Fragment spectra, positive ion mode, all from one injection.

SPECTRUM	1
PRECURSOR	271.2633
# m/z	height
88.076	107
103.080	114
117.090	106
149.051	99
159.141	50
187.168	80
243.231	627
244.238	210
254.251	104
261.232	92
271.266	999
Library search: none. No confident formula. Losses from the precursor: C2H4 to 243.231. RT = 514 s

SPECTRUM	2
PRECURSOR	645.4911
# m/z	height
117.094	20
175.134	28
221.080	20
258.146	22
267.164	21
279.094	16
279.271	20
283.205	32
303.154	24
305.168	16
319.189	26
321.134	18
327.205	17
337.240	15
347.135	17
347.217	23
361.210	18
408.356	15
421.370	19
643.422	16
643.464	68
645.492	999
Tentative composition C34H70NaO9+. This ion alone may not settle the call. RT = 514 s

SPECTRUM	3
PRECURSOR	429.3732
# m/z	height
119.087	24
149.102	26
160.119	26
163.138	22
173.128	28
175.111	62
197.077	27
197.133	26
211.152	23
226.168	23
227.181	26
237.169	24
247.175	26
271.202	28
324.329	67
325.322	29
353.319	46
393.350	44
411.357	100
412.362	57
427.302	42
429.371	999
Tentative composition C29H49O2+. RT = 515 s

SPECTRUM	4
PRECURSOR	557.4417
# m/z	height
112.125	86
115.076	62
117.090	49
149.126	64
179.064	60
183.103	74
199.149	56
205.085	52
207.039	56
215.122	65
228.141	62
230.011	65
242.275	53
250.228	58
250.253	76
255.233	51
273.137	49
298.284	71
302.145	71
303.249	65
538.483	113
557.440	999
Tentative composition C30H62NaO7+. This ion alone may not settle the call. RT = 517 s

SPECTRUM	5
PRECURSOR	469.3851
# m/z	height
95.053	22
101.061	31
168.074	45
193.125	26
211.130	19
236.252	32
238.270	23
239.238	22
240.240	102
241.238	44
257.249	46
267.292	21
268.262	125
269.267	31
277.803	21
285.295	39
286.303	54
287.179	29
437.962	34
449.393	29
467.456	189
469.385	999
Tentative composition C26H54NaO5+. This ion alone may not settle the call. RT = 519 s

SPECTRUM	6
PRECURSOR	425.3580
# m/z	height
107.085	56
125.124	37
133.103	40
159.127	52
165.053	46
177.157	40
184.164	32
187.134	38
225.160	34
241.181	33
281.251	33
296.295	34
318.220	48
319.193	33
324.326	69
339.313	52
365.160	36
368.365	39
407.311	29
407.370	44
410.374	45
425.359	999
Tentative composition C26H49O4+. A better scan would help confirm this. RT = 519 s

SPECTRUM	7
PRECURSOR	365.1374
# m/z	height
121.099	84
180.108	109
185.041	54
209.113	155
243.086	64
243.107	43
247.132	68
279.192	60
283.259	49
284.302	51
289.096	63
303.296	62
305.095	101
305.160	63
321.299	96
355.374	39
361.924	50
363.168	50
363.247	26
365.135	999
Tentative composition C20H22NaO5+. This ion alone may not settle the call. RT = 520 s

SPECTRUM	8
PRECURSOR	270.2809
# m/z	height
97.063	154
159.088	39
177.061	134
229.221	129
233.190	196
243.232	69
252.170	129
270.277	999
Tentative composition C17H36NO+. A better scan would help confirm this. RT = 523 s

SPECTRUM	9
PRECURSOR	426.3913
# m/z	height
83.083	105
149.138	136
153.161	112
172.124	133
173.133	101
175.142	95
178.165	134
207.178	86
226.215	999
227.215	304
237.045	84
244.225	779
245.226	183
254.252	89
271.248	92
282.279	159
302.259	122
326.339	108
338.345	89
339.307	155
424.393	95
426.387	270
Composition C26H52NO3+; not identified further. A better scan would help confirm this. RT = 524 s

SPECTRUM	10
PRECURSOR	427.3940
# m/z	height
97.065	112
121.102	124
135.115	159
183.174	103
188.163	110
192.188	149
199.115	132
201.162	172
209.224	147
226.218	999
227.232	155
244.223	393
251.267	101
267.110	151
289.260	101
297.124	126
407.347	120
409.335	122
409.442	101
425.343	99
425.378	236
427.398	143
Composition C30H51O+; not identified further. A better scan would help confirm this. Some main peaks are unassigned, so the spectrum may be mixed. RT = 524 s

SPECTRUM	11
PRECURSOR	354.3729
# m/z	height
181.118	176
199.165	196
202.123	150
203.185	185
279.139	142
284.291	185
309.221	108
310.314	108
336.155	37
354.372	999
Tentative composition C23H48NO+. A better scan would help confirm this. RT = 525 s

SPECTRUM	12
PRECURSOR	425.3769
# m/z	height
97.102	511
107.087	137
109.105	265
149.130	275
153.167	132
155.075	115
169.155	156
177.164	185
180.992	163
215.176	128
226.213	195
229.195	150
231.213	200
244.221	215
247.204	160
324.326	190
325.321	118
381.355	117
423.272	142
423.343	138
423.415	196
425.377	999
Tentative composition C30H49O+. Some main peaks are unassigned, so the spectrum may be mixed. RT = 525 s

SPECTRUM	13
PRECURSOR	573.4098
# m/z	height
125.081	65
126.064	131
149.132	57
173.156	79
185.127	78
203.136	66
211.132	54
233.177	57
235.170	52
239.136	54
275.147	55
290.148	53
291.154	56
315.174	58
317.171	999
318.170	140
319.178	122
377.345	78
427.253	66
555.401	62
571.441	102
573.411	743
Tentative composition C33H58NaO6+. A better scan would help confirm this. RT = 526 s.
Peak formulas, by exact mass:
573.411 precursor
555.401 C33H56NaO5+ (loss of H2O)
317.171 C17H26NaO4+
291.154 C15H24NaO4+
235.170 C15H23O2+
149.132 C11H17+

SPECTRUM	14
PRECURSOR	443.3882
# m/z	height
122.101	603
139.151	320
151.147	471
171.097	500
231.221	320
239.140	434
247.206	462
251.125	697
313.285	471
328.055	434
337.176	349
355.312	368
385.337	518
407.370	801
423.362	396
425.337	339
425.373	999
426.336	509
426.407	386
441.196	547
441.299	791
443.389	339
Composition C30H51O2+; not identified further. Some main peaks are unassigned, so the spectrum may be mixed. RT = 528 s

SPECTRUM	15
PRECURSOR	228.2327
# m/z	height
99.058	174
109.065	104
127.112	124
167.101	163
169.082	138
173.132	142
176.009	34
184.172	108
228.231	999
Tentative composition C14H30NO+. A better scan would help confirm this. RT = 529 s

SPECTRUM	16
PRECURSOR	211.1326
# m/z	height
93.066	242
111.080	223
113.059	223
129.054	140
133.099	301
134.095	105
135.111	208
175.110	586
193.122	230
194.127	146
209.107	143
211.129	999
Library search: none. No confident formula. Losses from the precursor: H2O to 193.122, 2 H2O to 175.110. RT = 531 s

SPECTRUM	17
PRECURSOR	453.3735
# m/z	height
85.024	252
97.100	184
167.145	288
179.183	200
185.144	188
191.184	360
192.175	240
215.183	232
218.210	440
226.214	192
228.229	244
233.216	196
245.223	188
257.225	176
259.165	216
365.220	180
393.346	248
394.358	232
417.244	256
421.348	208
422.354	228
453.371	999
Composition C31H49O2+; not identified further. A better scan would help confirm this. Some main peaks are unassigned, so the spectrum may be mixed. RT = 541 s

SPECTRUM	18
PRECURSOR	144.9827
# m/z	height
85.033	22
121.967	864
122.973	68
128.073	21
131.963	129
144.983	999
Tentative composition C5H2N2NaS+. A better scan would help confirm this. RT = 543 s

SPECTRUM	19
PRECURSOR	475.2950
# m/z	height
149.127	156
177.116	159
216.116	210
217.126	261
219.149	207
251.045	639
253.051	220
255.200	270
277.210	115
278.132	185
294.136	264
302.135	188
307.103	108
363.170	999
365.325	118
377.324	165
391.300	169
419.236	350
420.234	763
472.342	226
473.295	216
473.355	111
Tentative composition C28H44O4P+. A better scan would help confirm this. RT = 545 s

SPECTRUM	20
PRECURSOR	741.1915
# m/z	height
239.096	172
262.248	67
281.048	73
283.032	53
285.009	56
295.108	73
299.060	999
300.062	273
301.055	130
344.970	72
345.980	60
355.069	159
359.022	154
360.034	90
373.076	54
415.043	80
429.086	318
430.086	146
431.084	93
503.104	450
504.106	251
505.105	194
Reads as siloxane background ion. RT = 546 s

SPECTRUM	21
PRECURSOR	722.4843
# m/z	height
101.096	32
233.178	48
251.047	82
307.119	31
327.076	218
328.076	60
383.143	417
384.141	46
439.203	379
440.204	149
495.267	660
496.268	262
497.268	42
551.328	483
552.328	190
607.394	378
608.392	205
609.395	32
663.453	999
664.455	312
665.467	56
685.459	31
Tentative composition C44H69NO5P+. RT = 552 s.
Peak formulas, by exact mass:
665.467 C42H66O4P+ (loss of C2H3NO)
663.453 C42H64O4P+ (loss of C2H5NO)
551.328 C34H48O4P+ (loss of C10H21NO)
495.267 C30H40O4P+
439.203 C26H32O4P+
327.076 C18H16O4P+

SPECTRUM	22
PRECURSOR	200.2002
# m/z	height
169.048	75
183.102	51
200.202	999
Tentative composition C12H26NO+. RT = 554 s

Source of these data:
Organism: Homo sapiens
MS platform: maXis
Preparation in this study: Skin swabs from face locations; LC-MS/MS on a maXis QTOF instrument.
Material: facial skin swab
Time: day 1, 24 hours after first use
Treatment: Colgate facial cleanser
Dataset: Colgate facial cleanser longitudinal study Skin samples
